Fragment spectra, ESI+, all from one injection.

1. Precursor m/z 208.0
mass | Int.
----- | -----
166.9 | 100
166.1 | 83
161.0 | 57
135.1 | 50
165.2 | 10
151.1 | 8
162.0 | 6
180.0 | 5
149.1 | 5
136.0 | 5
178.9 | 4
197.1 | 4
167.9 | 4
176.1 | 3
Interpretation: Reads as inorganic or metal-containing ion. This scan alone may not settle the call. tR 11.9 min.

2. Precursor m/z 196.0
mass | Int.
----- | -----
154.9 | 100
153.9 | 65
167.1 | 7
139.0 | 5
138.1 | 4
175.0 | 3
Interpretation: Reads as inorganic or metal-containing ion. This scan alone may not settle the call. tR 21.1 min.

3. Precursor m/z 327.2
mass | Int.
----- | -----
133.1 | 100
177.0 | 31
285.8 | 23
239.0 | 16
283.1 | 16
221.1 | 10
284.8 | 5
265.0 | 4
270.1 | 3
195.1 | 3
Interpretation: Best ion formula, uncertain: C14H31O8+. Another ion of the same compound would help confirm this. tR 8.0 min.

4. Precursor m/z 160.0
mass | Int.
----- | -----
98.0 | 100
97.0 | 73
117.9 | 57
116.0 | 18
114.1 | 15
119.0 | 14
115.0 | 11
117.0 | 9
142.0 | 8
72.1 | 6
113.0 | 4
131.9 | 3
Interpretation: Reads as inorganic or metal-containing ion. tR 5.5 min.

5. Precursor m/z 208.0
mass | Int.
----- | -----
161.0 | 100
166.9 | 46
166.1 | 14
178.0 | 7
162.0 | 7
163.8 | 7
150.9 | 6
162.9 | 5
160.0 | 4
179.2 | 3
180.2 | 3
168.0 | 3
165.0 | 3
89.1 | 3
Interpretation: Reads as inorganic or metal-containing ion. This scan alone may not settle the call. tR 6.4 min.

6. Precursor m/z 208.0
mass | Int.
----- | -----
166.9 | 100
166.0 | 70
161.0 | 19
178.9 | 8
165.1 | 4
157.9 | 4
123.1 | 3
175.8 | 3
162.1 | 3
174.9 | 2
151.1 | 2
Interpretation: Reads as inorganic or metal-containing ion. This scan alone may not settle the call. tR 21.2 min.

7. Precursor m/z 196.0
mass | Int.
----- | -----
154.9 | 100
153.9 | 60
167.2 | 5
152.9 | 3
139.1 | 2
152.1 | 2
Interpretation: Reads as inorganic or metal-containing ion. tR 18.9 min.

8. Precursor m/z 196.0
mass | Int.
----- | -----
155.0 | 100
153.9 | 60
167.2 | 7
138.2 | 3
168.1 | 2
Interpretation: Reads as inorganic or metal-containing ion. This scan alone may not settle the call. tR 21.5 min.

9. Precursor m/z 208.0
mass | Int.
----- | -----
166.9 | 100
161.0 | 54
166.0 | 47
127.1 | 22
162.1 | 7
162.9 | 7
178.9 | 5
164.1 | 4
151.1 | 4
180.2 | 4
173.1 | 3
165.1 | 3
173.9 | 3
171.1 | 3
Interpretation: Reads as inorganic or metal-containing ion. This scan alone may not settle the call. tR 13.5 min.

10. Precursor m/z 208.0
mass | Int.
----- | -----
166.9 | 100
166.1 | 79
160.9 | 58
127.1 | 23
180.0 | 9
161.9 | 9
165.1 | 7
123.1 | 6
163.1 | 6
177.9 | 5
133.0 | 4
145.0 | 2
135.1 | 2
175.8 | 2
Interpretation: Reads as inorganic or metal-containing ion. This scan alone may not settle the call. tR 14.9 min.

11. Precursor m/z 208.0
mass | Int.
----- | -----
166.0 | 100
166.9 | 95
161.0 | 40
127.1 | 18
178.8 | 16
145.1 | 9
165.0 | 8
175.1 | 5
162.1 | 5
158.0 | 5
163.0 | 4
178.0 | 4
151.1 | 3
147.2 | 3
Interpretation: Reads as inorganic or metal-containing ion. This scan alone may not settle the call. tR 19.5 min.

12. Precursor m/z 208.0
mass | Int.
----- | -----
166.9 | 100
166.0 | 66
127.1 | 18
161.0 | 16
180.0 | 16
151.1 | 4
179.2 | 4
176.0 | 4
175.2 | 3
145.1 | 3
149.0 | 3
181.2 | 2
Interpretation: Reads as inorganic or metal-containing ion. This scan alone may not settle the call. tR 21.9 min.

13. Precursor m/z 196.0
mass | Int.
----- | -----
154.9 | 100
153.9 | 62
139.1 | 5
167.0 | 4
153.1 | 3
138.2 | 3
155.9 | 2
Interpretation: Reads as inorganic or metal-containing ion. This scan alone may not settle the call. tR 19.0 min.

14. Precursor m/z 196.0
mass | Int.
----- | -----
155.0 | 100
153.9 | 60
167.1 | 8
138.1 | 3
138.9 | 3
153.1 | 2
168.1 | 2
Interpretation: Reads as inorganic or metal-containing ion. This scan alone may not settle the call. tR 20.3 min.

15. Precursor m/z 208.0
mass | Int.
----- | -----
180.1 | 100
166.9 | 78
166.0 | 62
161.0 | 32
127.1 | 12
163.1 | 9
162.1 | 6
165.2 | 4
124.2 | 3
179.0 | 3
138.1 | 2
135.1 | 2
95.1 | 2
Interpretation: Reads as inorganic or metal-containing ion. This scan alone may not settle the call. tR 16.2 min.

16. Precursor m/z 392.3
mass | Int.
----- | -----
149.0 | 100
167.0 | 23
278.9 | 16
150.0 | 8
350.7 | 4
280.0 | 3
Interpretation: Reads as siloxane background ion. This scan alone may not settle the call. tR 2.5 min.

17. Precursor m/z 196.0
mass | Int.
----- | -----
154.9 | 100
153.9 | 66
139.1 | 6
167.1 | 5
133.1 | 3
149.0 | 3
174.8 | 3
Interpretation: Reads as inorganic or metal-containing ion. This scan alone may not settle the call. tR 20.8 min.

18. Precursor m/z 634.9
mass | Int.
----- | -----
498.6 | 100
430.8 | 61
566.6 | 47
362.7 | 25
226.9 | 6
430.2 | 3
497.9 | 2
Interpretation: Reads as inorganic or metal-containing ion. tR 1.4 min.

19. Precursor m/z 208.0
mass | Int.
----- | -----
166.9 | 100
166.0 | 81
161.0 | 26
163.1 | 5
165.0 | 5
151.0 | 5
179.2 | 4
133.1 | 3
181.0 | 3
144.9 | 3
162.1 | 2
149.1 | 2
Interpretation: Reads as inorganic or metal-containing ion. tR 20.1 min.

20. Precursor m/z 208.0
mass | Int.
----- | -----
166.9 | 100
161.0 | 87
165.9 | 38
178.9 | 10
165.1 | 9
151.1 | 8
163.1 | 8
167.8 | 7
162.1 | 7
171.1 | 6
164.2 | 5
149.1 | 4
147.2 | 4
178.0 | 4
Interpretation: Reads as inorganic or metal-containing ion. This scan alone may not settle the call. tR 10.0 min.

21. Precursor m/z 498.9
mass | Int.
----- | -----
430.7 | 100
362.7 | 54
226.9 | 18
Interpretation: Reads as inorganic or metal-containing ion. tR 1.4 min.

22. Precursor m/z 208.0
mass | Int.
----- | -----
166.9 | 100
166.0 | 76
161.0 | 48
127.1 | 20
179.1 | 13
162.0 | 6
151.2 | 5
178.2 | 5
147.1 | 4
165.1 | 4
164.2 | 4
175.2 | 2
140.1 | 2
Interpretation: Reads as inorganic or metal-containing ion. This scan alone may not settle the call. tR 17.6 min.

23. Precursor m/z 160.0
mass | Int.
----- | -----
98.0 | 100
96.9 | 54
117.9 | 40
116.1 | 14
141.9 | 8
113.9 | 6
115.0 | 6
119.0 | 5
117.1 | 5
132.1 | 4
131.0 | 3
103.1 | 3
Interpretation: Reads as inorganic or metal-containing ion. This scan alone may not settle the call. tR 3.5 min.

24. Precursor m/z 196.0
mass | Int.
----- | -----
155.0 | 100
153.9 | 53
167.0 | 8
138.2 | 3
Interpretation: Reads as inorganic or metal-containing ion. tR 17.6 min.

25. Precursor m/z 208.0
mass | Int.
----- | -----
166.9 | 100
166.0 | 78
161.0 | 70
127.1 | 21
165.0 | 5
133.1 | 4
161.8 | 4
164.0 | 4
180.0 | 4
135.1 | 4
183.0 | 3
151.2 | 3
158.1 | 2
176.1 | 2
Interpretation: Reads as inorganic or metal-containing ion. This scan alone may not settle the call. tR 14.0 min.

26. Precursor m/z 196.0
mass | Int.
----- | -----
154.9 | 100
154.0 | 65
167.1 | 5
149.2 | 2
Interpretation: Reads as inorganic or metal-containing ion. This scan alone may not settle the call. tR 20.6 min.

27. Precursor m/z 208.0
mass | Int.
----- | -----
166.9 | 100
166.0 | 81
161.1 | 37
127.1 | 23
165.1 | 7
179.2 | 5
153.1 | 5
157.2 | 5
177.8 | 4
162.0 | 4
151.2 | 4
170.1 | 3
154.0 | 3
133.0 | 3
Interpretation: Reads as inorganic or metal-containing ion. This scan alone may not settle the call. tR 18.6 min.

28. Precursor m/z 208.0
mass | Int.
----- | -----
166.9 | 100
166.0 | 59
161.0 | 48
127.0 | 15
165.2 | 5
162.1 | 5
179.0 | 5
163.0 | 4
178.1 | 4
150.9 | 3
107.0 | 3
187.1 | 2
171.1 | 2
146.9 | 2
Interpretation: Reads as inorganic or metal-containing ion. This scan alone may not settle the call. tR 15.4 min.

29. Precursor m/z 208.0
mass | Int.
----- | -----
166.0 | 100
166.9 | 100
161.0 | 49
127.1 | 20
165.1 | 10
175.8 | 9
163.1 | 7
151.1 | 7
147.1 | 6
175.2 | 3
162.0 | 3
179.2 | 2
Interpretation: Reads as inorganic or metal-containing ion. This scan alone may not settle the call. tR 16.9 min.

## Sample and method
Organism or sample type: Thalassiosira pseudonana
Instrument: Thermo Scientific LTQ FT Ultra
Study design: The study characterizes dissolved organic matter produced by the diatom Thalassiosira pseudonana using untargeted metabolomics. It profiles both intracellular (endo) and extracellular (exo) metabolites.
Method: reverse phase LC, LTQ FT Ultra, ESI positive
Extract: 90:10 water:acetonitrile
Title: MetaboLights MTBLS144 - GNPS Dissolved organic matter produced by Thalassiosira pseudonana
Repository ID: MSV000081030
